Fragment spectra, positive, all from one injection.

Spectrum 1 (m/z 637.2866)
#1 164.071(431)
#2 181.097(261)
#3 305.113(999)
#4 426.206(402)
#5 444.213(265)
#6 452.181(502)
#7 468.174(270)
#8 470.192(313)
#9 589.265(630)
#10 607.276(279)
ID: Ion C33H41N4O9+, likely [M+H]+ of C33H40N4O9; structure open. This scan alone may not settle the call. It comes off at 5.1 min.
Assigned peaks: m/z 164.071 C9H10NO2+; m/z 181.097 C9H13N2O2+; m/z 305.113 C15H17N2O5+; m/z 444.213 C23H30N3O6+; m/z 452.181 C24H26N3O6+; m/z 470.192 C24H28N3O7+; m/z 589.265 C32H37N4O7+ loss of CH4O2; m/z 607.276 C32H39N4O8+ loss of CH2O

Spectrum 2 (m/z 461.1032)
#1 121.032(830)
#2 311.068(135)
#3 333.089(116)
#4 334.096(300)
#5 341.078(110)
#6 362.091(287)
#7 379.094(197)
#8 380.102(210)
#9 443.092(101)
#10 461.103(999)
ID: Neutral losses: H2O to 443.092. Formula candidates: C24H22NaO6S+ (score 0.13, explains 87%). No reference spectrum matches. It comes off at 4.5 min.

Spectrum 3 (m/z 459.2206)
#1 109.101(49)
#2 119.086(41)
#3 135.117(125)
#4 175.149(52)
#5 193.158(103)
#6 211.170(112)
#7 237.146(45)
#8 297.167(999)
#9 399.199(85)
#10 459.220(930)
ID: Ion C20H36NaO10+, likely [M+Na]+ of C20H36O10; structure open. This ion alone may not settle the call. It comes off at 5.1 min.
Assigned peaks: m/z 109.101 C8H13+; m/z 119.086 C9H11+; m/z 135.117 C10H15+; m/z 175.149 C13H19+; m/z 193.158 C13H21O+; m/z 211.170 C13H23O2+; m/z 237.146 C12H22NaO3+; m/z 297.167 C14H26NaO5+; m/z 399.199 C18H32NaO8+ loss of C2H4O2; m/z 459.220 precursor

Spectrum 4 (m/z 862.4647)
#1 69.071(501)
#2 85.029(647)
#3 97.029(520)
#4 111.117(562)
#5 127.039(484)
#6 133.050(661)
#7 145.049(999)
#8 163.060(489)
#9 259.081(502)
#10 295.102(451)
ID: Tentative composition C38H72NO20+. It comes off at 5.1 min.
Assigned peaks: m/z 69.071 C5H9+; m/z 85.029 C4H5O2+; m/z 97.029 C5H5O2+; m/z 111.117 C8H15+; m/z 127.039 C6H7O3+; m/z 133.050 C5H9O4+; m/z 145.049 C6H9O4+; m/z 163.060 C6H11O5+; m/z 259.081 C11H15O7+; m/z 295.102 C11H19O9+

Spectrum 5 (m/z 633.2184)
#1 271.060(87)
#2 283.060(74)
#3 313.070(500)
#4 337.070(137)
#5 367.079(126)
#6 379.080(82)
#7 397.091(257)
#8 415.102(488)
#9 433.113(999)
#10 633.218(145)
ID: Ion C31H37O14+, likely [M+H]+ of C31H36O14; structure open. It comes off at 5.5 min.
Assigned peaks: m/z 271.060 C15H11O5+; m/z 283.060 C16H11O5+; m/z 313.070 C17H13O6+; m/z 337.070 C19H13O6+; m/z 397.091 C21H17O8+; m/z 415.102 C21H19O9+; m/z 433.113 C21H21O10+; m/z 633.218 precursor

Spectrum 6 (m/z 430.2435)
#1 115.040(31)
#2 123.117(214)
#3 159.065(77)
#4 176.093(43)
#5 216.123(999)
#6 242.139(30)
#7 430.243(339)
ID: [M+H]+ of C21H35NO8, probably COC(=O)CCC(=O)OCCN1C(C)(C)CC(OC(=O)CCC(=O)OC)CC1(C)C. Class: Carboxylic acids and derivatives. It comes off at 4.6 min.
Assigned peaks: m/z 123.117 C9H15+; m/z 159.065 C7H11O4+ from *CCOC(=O)CCC(=O)OC; m/z 176.093 C7H14NO4+; m/z 216.123 C10H18NO4+; m/z 430.243 precursor
Possible structures for C21H35NO8 [M+H]+ (probability): COC(=O)CCC(=O)OCCN1C(C)(C)CC(OC(=O)CCC(=O)OC)CC1(C)C, p=0.76; something else, p=0.24

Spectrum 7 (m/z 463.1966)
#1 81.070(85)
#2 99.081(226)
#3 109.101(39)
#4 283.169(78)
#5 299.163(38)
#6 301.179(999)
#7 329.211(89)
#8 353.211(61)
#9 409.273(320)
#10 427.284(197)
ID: Tentative composition C24H31O9+. This ion alone may not settle the call. It comes off at 4.8 min.
Assigned peaks: m/z 81.070 C6H9+; m/z 99.081 C6H11O+; m/z 283.169 C19H23O2+; m/z 301.179 C19H25O3+; m/z 329.211 C21H29O3+

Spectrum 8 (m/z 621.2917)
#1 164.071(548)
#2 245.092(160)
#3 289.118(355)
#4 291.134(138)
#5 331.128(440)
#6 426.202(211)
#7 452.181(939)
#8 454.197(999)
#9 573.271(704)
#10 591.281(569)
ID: Ion formula C32H45O12+; adduct and structure open. This scan alone may not settle the call. It comes off at 5.2 min.

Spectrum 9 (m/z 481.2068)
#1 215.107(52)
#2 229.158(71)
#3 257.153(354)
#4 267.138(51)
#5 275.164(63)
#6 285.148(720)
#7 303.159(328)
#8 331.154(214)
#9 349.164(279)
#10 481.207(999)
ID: Ion C24H33O10+, likely [M+H]+ of C24H32O10; structure open. It comes off at 4.7 min.
Assigned peaks: m/z 215.107 C14H15O2+; m/z 229.158 C16H21O+; m/z 257.153 C17H21O2+; m/z 267.138 C18H19O2+; m/z 275.164 C17H23O3+; m/z 285.148 C18H21O3+; m/z 303.159 C18H23O4+; m/z 331.154 C19H23O5+; m/z 349.164 C19H25O6+; m/z 481.207 precursor
Possible structures for C24H32O10 [M+H]+ (probability): CC(C)c1oc(=O)cc2c1C(OC1OCC(O)C(O)C1O)C1OC(=O)C3(C)CCC(O)C2(C)C13 (in silico), p=0.11; something else, p=0.89

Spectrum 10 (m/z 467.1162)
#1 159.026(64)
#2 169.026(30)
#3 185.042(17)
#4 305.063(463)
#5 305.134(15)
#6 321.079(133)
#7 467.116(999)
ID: Tentative composition C19H24NaO12+. It comes off at 4.2 min.
Assigned peaks: m/z 159.026 C4H8NaO5+; m/z 169.026 C9H6NaO2+; m/z 305.063 C13H14NaO7+; m/z 321.079 C10H18NaO10+; m/z 467.116 precursor

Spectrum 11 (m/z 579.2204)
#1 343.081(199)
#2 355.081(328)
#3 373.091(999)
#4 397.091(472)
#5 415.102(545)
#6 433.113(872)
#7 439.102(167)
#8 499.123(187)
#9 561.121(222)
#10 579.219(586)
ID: Formula candidates: C30H36NaO10+ (score 0.35, explains 73%). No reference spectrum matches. It comes off at 5.0 min.

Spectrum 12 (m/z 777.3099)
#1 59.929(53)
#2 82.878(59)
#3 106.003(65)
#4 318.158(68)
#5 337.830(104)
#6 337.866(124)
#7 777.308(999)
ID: Tentative composition C40H50NaO14+. This scan alone may not settle the call. It comes off at 5.0 min.

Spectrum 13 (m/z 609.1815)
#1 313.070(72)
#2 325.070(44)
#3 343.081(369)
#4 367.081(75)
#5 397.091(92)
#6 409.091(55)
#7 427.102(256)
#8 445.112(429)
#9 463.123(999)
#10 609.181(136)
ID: [M+H]+ of C28H32O15; a weak lead is COc1cc(-c2cc(=O)c3c(O)c(C4OC(CO)C(O)C(O)C4OC4OC(C)C(O)C(O)C4O)c(O)cc3o2)ccc1O or something close to it. It comes off at 4.4 min.
Assigned peaks: m/z 313.070 C17H13O6+; m/z 325.070 C18H13O6+; m/z 343.081 C18H15O7+; m/z 367.081 C20H15O7+; m/z 397.091 C21H17O8+; m/z 427.102 C22H19O9+; m/z 445.112 C22H21O10+; m/z 463.123 C22H23O11+; m/z 609.181 precursor

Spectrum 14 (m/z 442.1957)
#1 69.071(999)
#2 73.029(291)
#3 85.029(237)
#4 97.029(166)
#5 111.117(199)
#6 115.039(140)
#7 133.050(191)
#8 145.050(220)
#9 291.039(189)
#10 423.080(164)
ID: Small ions: 145.050 C6H9O4+, 133.050 C5H9O4+, 115.039 C5H7O3+, 111.117 C8H15+, 97.029 C5H5O2+, 85.029 C4H5O2+. No confident formula. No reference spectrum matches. It comes off at 5.1 min.

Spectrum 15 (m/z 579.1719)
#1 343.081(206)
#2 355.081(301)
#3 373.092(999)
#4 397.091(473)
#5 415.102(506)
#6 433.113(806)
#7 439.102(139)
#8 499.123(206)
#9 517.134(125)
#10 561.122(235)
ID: [M+H]+ of C27H30O14; a weak lead is Vitexin-2''-O-rhamnoside, CC1OC(OC2C(c3c(O)cc(O)c4c(=O)cc(-c5ccc(O)cc5)oc34)OC(CO)C(O)C2O)C(O)C(O)C1O or something close to it. Class: Flavonoids. It comes off at 5.0 min.
Assigned peaks: m/z 343.081 C18H15O7+; m/z 355.081 C19H15O7+; m/z 373.092 C19H17O8+; m/z 397.091 C21H17O8+; m/z 415.102 C21H19O9+; m/z 433.113 C21H21O10+; m/z 499.123 C25H23O11+ loss of C2H8O3; m/z 517.134 C25H25O12+ loss of C2H6O2

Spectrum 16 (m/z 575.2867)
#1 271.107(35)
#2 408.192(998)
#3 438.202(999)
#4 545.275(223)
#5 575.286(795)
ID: Tentative composition C32H39N4O6+. It comes off at 5.1 min.
Assigned peaks: m/z 408.192 C23H26N3O4+; m/z 438.202 C24H28N3O5+; m/z 545.275 C31H37N4O5+ loss of CH2O; m/z 575.286 precursor

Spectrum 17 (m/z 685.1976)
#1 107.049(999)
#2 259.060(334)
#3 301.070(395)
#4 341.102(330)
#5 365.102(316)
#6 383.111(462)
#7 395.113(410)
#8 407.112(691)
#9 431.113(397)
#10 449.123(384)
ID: Ion C30H37O18+, likely [M+H]+ of C30H36O18; structure open. It comes off at 4.7 min.
Assigned peaks: m/z 107.049 C7H7O+; m/z 259.060 C14H11O5+; m/z 301.070 C16H13O6+; m/z 341.102 C19H17O6+; m/z 365.102 C21H17O6+; m/z 395.113 C22H19O7+
Possible structures for C30H36O18 [M+H]+ (probability): O=C(O)CC(=O)OCC1OC(c2c(O)c(C(=O)CCc3ccc(O)cc3)c(O)c(C3OC(CO)C(O)C(O)C3O)c2O)C(O)C(O)C1O (in silico), p=0.11; something else, p=0.89

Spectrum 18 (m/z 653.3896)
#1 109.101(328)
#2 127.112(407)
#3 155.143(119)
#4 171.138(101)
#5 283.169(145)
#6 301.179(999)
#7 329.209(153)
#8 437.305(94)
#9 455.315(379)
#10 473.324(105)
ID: [M+H-H2O]+ of C35H58O12; a weak lead is CCC(CC(O)C(C)(O)C1CCC2(O)C3=CC(=O)C4CC(O)C(O)CC4(C)C3CCC12C)C(C)(C)OC1OC(CO)C(O)C(O)C1O or something close to it. Class: Steroids and steroid derivatives. It comes off at 4.7 min.
Assigned peaks: m/z 109.101 C8H13+; m/z 127.112 C8H15O+; m/z 155.143 C10H19O+; m/z 171.138 C10H19O2+; m/z 283.169 C19H23O2+; m/z 301.179 C19H25O3+; m/z 455.315 C29H43O4+
Possible structures for C35H58O12 [M+H-H2O]+ (probability): CCC(CC(O)C(C)(O)C1CCC2(O)C3=CC(=O)C4CC(O)C(O)CC4(C)C3CCC12C)C(C)(C)OC1OC(CO)C(O)C(O)C1O, p=0.63; CCC(CC(C)(C)OC1OC(CO)C(O)C(O)C1O)C(O)C(C)(O)C1CCC2(O)C3=CC(=O)C4CC(O)C(O)CC4(C)C3CCC12C, p=0.06; something else, p=0.31

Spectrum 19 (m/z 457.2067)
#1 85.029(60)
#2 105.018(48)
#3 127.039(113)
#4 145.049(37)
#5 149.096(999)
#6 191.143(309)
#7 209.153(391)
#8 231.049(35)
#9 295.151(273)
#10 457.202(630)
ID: Small ions: 149.096 C10H13O+, 127.039 C6H7O3+, 85.029 C4H5O2+. No confident formula. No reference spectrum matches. It comes off at 4.4 min.

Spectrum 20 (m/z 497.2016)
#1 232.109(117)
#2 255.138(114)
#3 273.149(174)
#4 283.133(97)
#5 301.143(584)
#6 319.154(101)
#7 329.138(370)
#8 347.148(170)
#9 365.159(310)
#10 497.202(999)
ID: Ion C24H33O11+, likely [M+H]+ of C24H32O11; structure open. It comes off at 4.3 min.
Assigned peaks: m/z 232.109 C14H16O3+•; m/z 255.138 C17H19O2+; m/z 273.149 C17H21O3+; m/z 283.133 C18H19O3+; m/z 301.143 C18H21O4+; m/z 319.154 C18H23O5+; m/z 329.138 C19H21O5+; m/z 347.148 C19H23O6+; m/z 365.159 C19H25O7+; m/z 497.202 precursor

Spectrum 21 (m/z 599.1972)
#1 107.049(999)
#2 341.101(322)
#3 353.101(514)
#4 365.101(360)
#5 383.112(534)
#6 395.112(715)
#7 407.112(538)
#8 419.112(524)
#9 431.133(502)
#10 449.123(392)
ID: [M+H]+ of C27H34O15, probably Phloretin + C-Hex, C-Hex, O=C(CCc1ccc(O)cc1)c1c(O)c(C2OC(CO)C(O)C(O)C2O)c(O)c(C2OC(CO)C(O)C(O)C2O)c1O. It comes off at 4.4 min.

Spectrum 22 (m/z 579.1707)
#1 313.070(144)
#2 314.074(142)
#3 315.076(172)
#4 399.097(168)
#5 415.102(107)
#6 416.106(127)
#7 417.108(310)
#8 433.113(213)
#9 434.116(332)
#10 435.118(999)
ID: Ion formula C27H31O14+; adduct and structure open. Much of the strong signal is not assigned to this ion. It comes off at 4.3 min.

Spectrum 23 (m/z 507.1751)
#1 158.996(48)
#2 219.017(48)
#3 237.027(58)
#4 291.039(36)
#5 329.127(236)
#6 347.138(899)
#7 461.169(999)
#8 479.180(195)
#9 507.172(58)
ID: Neutral losses: CO to 479.180, CH2O2 to 461.169. No confident formula. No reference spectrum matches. It comes off at 5.2 min.

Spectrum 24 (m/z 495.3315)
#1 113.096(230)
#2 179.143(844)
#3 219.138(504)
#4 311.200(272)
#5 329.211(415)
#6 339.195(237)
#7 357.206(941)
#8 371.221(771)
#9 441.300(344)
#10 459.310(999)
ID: Tentatively CC(CC(O)C(C)(O)C1CCC2(O)C3=C(CCC12C)C1(C)CC(O)C(O)CC1C(=O)C3)C(C)(C)O (C28H46O7, [M+H]+). Class: Steroids and steroid derivatives. It comes off at 4.6 min.
Assigned peaks: m/z 113.096 C7H13O+; m/z 179.143 C12H19O+; m/z 219.138 C14H19O2+; m/z 441.300 C28H41O4+ loss of 3 H2O; m/z 459.310 C28H43O5+ loss of 2 H2O
Possible structures for C28H46O7 [M+H]+ (probability): CC(CC(O)C(C)(O)C1CCC2(O)C3=C(CCC12C)C1(C)CC(O)C(O)CC1C(=O)C3)C(C)(C)O, p=0.57; Panuosterone, CC(C)C(C)(O)CC(O)C(C)(O)C1CCC2(O)C3=CC(=O)C4CC(O)C(O)CC4(C)C3CCC12C, p=0.20; makisterone B, CC(CO)C(C)CC(O)C(C)(O)C1CCC2(O)C3=CC(=O)C4CC(O)C(O)CC4(C)C3CCC12C, p=0.09; CC(CO)CC(C)C(O)C(C)(O)C1CCC2(O)C3=CC(=O)C4CC(O)C(O)CC4(C)C3CCC12C, p=0.04; something else, p=0.10

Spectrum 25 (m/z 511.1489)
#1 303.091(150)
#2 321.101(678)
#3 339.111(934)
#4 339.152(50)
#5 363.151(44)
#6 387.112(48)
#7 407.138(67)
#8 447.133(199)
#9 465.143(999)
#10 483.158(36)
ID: Neutral losses: CH2O2 to 465.143, CH2O2 + H2O to 447.133. Formula candidates: C20H31O13S+ (score 0.16, explains 82%). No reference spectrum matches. It comes off at 4.6 min.

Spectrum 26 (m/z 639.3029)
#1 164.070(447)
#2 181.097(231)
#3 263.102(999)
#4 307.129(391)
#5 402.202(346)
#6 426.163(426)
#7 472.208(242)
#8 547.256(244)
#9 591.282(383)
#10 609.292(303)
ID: Neutral losses: CH2O to 609.292. Formula candidates: C33H43N4O9+ (score 0.23, explains 97%). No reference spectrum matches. It comes off at 4.8 min.

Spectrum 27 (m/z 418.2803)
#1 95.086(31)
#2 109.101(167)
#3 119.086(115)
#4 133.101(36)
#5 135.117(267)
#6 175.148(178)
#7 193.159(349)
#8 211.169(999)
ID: Ion C21H40NO7+, likely [M+NH4]+ of C21H36O7; structure open. It comes off at 4.8 min.
Assigned peaks: m/z 109.101 C8H13+; m/z 119.086 C9H11+; m/z 135.117 C10H15+; m/z 175.148 C13H19+; m/z 193.159 C13H21O+; m/z 211.169 C13H23O2+

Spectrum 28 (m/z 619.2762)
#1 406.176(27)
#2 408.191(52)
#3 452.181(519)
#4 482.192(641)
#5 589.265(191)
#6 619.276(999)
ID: Ion C33H39N4O8+, likely [M+H]+ of C33H38N4O8; structure open. It comes off at 5.1 min.
Assigned peaks: m/z 406.176 C23H24N3O4+; m/z 452.181 C24H26N3O6+; m/z 482.192 C25H28N3O7+; m/z 589.265 C32H37N4O7+ loss of CH2O; m/z 619.276 precursor

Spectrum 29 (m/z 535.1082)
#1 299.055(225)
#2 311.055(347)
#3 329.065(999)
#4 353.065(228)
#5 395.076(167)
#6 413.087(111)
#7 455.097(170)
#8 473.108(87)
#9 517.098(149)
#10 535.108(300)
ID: [M+H]+ of C24H22O14; a weak lead is O=C(O)CC(=O)OC1C(c2c(O)cc(O)c3c(=O)cc(-c4ccc(O)c(O)c4)oc23)OC(CO)C(O)C1O or something close to it. It comes off at 4.5 min.
Assigned peaks: m/z 299.055 C16H11O6+; m/z 311.055 C17H11O6+; m/z 329.065 C17H13O7+; m/z 353.065 C19H13O7+; m/z 395.076 C21H15O8+; m/z 413.087 C21H17O9+; m/z 455.097 C23H19O10+ loss of CH4O4; m/z 473.108 C23H21O11+ loss of CH2O3; m/z 517.098 C24H21O13+ loss of H2O; m/z 535.108 precursor
Possible structures for C24H22O14 [M+H]+ (probability): O=C(O)CC(=O)OC1C(c2c(O)cc(O)c3c(=O)cc(-c4ccc(O)c(O)c4)oc23)OC(CO)C(O)C1O, p=0.35; O=C(O)CC(=O)OCC1OC(c2c(O)cc3oc(-c4ccc(O)c(O)c4)cc(=O)c3c2O)C(O)C(O)C1O, p=0.10; O=C(O)CC(=O)OC1C(c2c(O)cc3oc(-c4ccc(O)c(O)c4)cc(=O)c3c2O)OC(CO)C(O)C1O (in silico), p=0.03; something else, p=0.52

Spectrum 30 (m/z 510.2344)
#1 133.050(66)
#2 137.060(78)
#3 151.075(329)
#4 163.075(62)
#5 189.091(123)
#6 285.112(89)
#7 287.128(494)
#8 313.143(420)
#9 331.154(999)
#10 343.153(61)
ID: [M+NH4]+ of C25H32O10; a weak lead is COc1cc(C2Oc3c(OC)cc(CCCO)cc3C2COC2OCC(O)C(O)C2O)ccc1O or something close to it. It comes off at 4.8 min.
Assigned peaks: m/z 133.050 C5H9O4+; m/z 137.060 C8H9O2+; m/z 151.075 C9H11O2+; m/z 163.075 C10H11O2+; m/z 189.091 C12H13O2+; m/z 285.112 C17H17O4+; m/z 287.128 C17H19O4+; m/z 313.143 C19H21O4+; m/z 331.154 C19H23O5+
Possible structures for C25H32O10 [M+NH4]+ (probability): COc1cc(C2Oc3c(OC)cc(CCCO)cc3C2COC2OCC(O)C(O)C2O)ccc1O, p=0.09; COc1cc(C2Oc3c(OC)cc(CCCO)cc3C2COC2OC(CO)C(O)C2O)ccc1O, p=0.03; something else, p=0.88

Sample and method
Species: Podocarpus macrophyllus
Instrument: Orbitrap Fusion
Material: leaf
Setting: botanical garden, adult live plants
Study: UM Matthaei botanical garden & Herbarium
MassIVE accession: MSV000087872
